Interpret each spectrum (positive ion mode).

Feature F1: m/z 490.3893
83.0885 / 4 | 100.1127 / 71 C6H14N+
143.0739 / 2 | 149.0243 / 2
165.0559 / 1 | 185.0816 / 2
313.2732 / 18 C19H37O3+ | 313.2854 / 3
391.2749 / 3 | 455.3336 / 37
455.3819 / 4 | 473.2706 / 6
490.3916 / 100 C30H52NO4+ (precursor)
ID: Likely formula C30H51NO4 ([M+H]+, ion C30H52NO4+). Estimated probability 0.74. RT 207 s.

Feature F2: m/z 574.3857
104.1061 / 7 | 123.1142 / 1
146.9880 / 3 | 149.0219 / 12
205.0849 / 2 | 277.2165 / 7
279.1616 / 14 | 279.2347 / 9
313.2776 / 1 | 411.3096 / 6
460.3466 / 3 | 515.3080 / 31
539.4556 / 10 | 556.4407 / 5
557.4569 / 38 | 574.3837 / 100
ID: Ion formula probably C28H58NNaO7P+. This scan alone may not settle the call. RT 207 s.

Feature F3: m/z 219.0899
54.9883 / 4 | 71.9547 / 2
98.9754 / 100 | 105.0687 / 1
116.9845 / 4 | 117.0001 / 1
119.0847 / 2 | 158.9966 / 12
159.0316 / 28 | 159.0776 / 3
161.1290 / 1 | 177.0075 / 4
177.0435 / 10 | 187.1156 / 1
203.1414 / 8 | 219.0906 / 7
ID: Reads as metal adduct ion. Estimated probability 0.71. RT 209 s.

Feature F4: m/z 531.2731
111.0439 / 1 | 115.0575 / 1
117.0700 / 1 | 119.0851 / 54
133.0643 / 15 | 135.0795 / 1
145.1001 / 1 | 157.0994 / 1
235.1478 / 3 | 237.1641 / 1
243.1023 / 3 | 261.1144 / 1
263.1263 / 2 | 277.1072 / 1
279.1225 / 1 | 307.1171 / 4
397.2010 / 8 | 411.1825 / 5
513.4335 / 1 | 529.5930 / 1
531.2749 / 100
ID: Candidate ion formulas, none certain: C33H39O6+ 0.37. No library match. RT 214 s.

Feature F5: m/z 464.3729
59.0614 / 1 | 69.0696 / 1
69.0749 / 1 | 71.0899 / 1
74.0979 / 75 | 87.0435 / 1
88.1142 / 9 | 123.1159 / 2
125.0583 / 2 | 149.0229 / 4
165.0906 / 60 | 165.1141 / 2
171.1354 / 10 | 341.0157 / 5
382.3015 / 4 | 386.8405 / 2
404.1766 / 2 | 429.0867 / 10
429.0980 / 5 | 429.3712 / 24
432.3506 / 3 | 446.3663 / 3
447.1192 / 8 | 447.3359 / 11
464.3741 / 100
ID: Ion formula probably C28H50NO4+. This scan alone may not settle the call. RT 215 s.

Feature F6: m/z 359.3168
55.0555 / 1 | 57.0718 / 9
67.0556 / 1 | 70.0682 / 1
71.0875 / 6 | 81.0696 / 2
85.1027 / 5 | 95.0856 / 9 C7H11+
97.1027 / 2 | 109.1026 / 6
111.1199 / 1 | 123.1156 / 5 C9H15+
137.1343 / 2 | 163.0748 / 1
165.1617 / 1 | 214.9533 / 1
249.2534 / 2 | 257.9679 / 2
267.2667 / 29 C18H35O+ (C3H8O3 lost) | 285.2775 / 7 C18H37O2+ (C3H6O2 lost)
298.9526 / 1 | 299.3095 / 3
301.1405 / 2 | 341.3034 / 100 C21H41O3+ (H2O lost)
341.3518 / 2 | 342.0965 / 6
359.3131 / 27 C21H43O4+ (precursor)
ID: Likely the lipid MG 18:0 (C21H42O4, [M+H]+). This scan alone may not settle the call. Estimated probability 0.71. RT 222 s.

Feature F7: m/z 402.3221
57.0698 / 1 C4H9+ | 81.0697 / 1
88.0752 / 2 C4H10NO+ | 88.1123 / 3 C5H14N+
113.0616 / 2 | 156.9632 / 2
173.0696 / 1 | 179.1074 / 2 C11H15O2+
185.1217 / 1 | 247.1303 / 1
274.9763 / 2 | 280.9265 / 2
283.2620 / 27 C18H35O2+ | 300.9964 / 1
301.1420 / 3 | 302.1360 / 1
307.1785 / 1 | 335.2975 / 2
340.3552 / 3 | 341.3094 / 1
342.0996 / 2 | 344.9393 / 1
367.2733 / 3 | 384.3394 / 5
385.1993 / 1 | 385.2932 / 33 C22H41O5+ (NH3 lost)
385.3272 / 4 | 402.3210 / 100 C22H44NO5+ (precursor)
ID: Ion formula probably C22H44NO5+. Estimated probability 0.69. RT 238 s.

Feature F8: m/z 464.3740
74.0969 / 100 C4H12N+ | 88.1110 / 1
149.0237 / 1 | 171.1383 / 8 C10H19O2+
343.0208 / 2 | 423.3244 / 2
432.3519 / 1 | 447.1154 / 3
447.3999 / 5 | 464.3752 / 55 C28H50NO4+ (precursor)
ID: Ion formula probably C28H50NO4+. Estimated probability 0.78. RT 246 s.

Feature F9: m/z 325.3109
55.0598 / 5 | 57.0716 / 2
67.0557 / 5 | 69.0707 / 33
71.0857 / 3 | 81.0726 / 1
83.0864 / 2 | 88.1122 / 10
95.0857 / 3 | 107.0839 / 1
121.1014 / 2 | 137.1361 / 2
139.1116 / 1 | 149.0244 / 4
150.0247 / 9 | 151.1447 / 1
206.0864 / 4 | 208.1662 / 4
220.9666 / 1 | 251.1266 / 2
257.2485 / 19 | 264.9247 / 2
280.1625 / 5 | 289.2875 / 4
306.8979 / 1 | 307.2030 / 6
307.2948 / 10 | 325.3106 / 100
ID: Ion formula probably C21H41O2+. RT 255 s.

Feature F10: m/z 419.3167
57.0707 / 7 C4H9+ | 71.0866 / 14 C5H11+
85.1010 / 11 C6H13+ | 123.0426 / 2
127.1474 / 13 C9H19+ | 149.0224 / 97 C8H5O3+
153.0600 / 2 | 167.0334 / 8 C8H7O4+
197.0810 / 4 C10H13O4+ | 239.1223 / 2
251.0470 / 6 | 252.2399 / 4
275.1645 / 25 C17H23O3+ | 293.1748 / 15 C17H25O4+
298.8635 / 3 | 301.1468 / 4
307.1123 / 7 | 317.1947 / 2
317.9316 / 2 | 336.9194 / 2
340.9453 / 4 | 358.9329 / 3
358.9544 / 3 | 363.1719 / 13
376.9481 / 4 | 377.9359 / 2
401.3633 / 4 | 419.3162 / 100 C26H43O4+ (precursor)
ID: Likely Diisononyl phthalate, CC(C)CCCCCCOC(=O)c1ccccc1C(=O)OCCCCCCC(C)C or a close isomer (C26H42O4, [M+H]+). Estimated probability 0.73. RT 267 s.
Ranked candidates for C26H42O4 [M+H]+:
Diisononyl phthalate, CC(C)CCCCCCOC(=O)c1ccccc1C(=O)OCCCCCCC(C)C, p=0.73
Bis(3,5,5-trimethylhexyl) phthalate, CC(CCOC(=O)c1ccccc1C(=O)OCCC(C)CC(C)(C)C)CC(C)(C)C, p=0.08
none of these, p=0.19

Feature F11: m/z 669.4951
146.9796 / 1 | 446.4350 / 1
464.4386 / 1 | 486.4277 / 22
609.4128 / 1 | 610.4203 / 31 C32H62NNaO6P+ (C3H9N lost)
669.4947 / 100 C35H71N2NaO6P+ (precursor)
ID: A weak lead: SM 30:1;O2, C35H71N2O6P, [M+Na]+. Estimated probability 0.54. RT 267 s.

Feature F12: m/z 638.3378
223.0513 / 2 | 271.2043 / 2
279.1144 / 3 | 321.0289 / 1
335.1773 / 3 | 377.0905 / 2
453.1223 / 5 C21H27O7P2+ | 509.1852 / 16 C25H35O7P2+
565.2484 / 10 C29H43O7P2+ (C4H11N lost) | 582.1076 / 2
621.3112 / 100 C33H51O7P2+ (NH3 lost) | 638.3373 / 18 C33H54NO7P2+ (precursor)
ID: Ion formula probably C33H54NO7P2+. Estimated probability 0.59. RT 276 s.
Ranked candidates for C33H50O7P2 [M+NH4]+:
CC(C)(C)c1ccc(OP2OCC3(CO2)COP(=O)(Oc2ccc(C(C)(C)C)cc2C(C)(C)C)OC3)c(C(C)(C)C)c1, p=0.39
none of these, p=0.61

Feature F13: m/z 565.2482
57.0726 / 1 | 141.0694 / 1
143.0848 / 1 | 147.1154 / 1
159.0797 / 2 | 175.0146 / 1
193.0402 / 1 | 205.0403 / 1
213.1633 / 2 | 215.1424 / 5 C15H19O+
223.0515 / 19 C11H12O3P+ | 241.0617 / 3 C11H14O4P+
241.1947 / 1 | 243.1734 / 2
271.2053 / 9 C19H27O+ | 279.1140 / 16
281.1288 / 1 | 297.1246 / 2
321.0278 / 1 | 335.1774 / 12
377.0915 / 2 | 397.0602 / 5 C17H19O7P2+
453.1222 / 19 C21H27O7P2+ | 509.1860 / 58 C25H35O7P2+ (C4H8 lost)
563.4285 / 1 | 565.2482 / 100 C29H43O7P2+ (precursor)
ID: Ion formula probably C29H43O7P2+. Estimated probability 0.58. RT 281 s.

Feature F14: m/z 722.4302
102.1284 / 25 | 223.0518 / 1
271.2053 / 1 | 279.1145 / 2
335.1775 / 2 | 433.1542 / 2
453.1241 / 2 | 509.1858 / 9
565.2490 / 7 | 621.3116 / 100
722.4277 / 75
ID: By mass alone: 102.1284 C6H16N+. Candidate ion formulas, none certain: C35H64NO14+ 0.13. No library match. RT 283 s.

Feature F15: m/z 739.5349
88.1128 / 1 | 184.0721 / 2
287.2301 / 1 | 498.4926 / 1
514.4575 / 1 | 515.4648 / 1
556.4681 / 15 | 616.4039 / 1
622.4765 / 4 | 638.4513 / 2
639.4528 / 1 | 660.4207 / 1
680.4597 / 22 C36H68NNaO7P+ (C3H9N lost) | 680.5108 / 1
681.5477 / 6 | 697.5218 / 7 C37H75N2NaO6P+ (C2H2O lost)
698.5294 / 2 | 699.5248 / 2
719.4985 / 1 | 719.5238 / 1
721.4911 / 1 | 737.1213 / 1
739.5361 / 100 C39H77N2NaO7P+ (precursor)
ID: Likely the lipid SM 34:2;O3 (C39H77N2O7P, [M+Na]+). Estimated probability 0.78. RT 308 s.

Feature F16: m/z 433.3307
57.0720 / 9 | 71.0856 / 7 C5H11+
85.1055 / 6 | 127.1432 / 2
141.1623 / 9 C10H21+ | 149.0237 / 25 C8H5O3+
275.1617 / 8 C17H23O3+ | 289.1876 / 3
289.2043 / 8 | 379.2909 / 3
416.2139 / 7 | 433.3298 / 100 C27H45O4+ (precursor)
ID: Ion formula probably C27H45O4+. This spectrum alone may not be enough to confirm it. Estimated probability 0.81. RT 310 s.
Ranked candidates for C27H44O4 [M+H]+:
2-O-decyl 1-O-nonyl benzene-1,2-dicarboxylate, CCCCCCCCCCOC(=O)c1ccccc1C(=O)OCCCCCCCCC, p=0.19
CC(C)CCCCCCCOC(=O)c1ccccc1C(=O)OCCCCCCC(C)C, p=0.11
none of these, p=0.70

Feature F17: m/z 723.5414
86.0975 / 1 | 146.9816 / 2
500.4829 / 1 | 518.4935 / 1
540.4756 / 32 | 664.4683 / 52 C36H68NNaO6P+ (C3H9N lost)
721.2141 / 2 | 723.5402 / 100 C39H77N2NaO6P+ (precursor)
ID: A weak lead: SM 34:2;O2, C39H77N2O6P, [M+Na]+. Estimated probability 0.55. RT 323 s.

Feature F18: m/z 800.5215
146.9810 / 1 C2H5NaO4P+ | 184.0725 / 3
185.0755 / 1 | 595.4724 / 1
613.5203 / 1 | 617.4517 / 15
741.4448 / 14 C41H67NaO8P+ (C3H9N lost) | 741.5004 / 1
797.9222 / 1 | 800.5182 / 100 C44H76NNaO8P+ (precursor)
ID: A weak lead: PC 36:6, C44H76NO8P, [M+Na]+. Estimated probability 0.60. RT 334 s.

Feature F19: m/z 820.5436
146.9818 / 1 | 184.0720 / 1
489.2371 / 1 C25H39NaO6P+ | 595.4786 / 1
617.4458 / 1 | 625.5148 / 1
637.4778 / 14 | 689.5581 / 1
711.5358 / 1 | 712.5444 / 1
761.4717 / 11 C41H71NaO9P+ (C3H9N lost) | 817.9219 / 1
820.5438 / 100 C44H80NNaO9P+ (precursor)
ID: Likely formula C44H80NO9P ([M+Na]+, ion C44H80NNaO9P+). Class: Glycerophospholipids. This scan alone may not settle the call. Estimated probability 0.84. RT 334 s.

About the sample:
Organism: Homo sapiens
Preparation in this study: Serum lipid extraction.
Material: serum
Clinical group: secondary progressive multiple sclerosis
Method: LC-QTOF positive mode
Study: Metabolomics Workbench ST000688 - GNPS - Biomarkers for different types of Multiple Scelerosis (MS) (BMS vs SPMS lipidomics)
Repository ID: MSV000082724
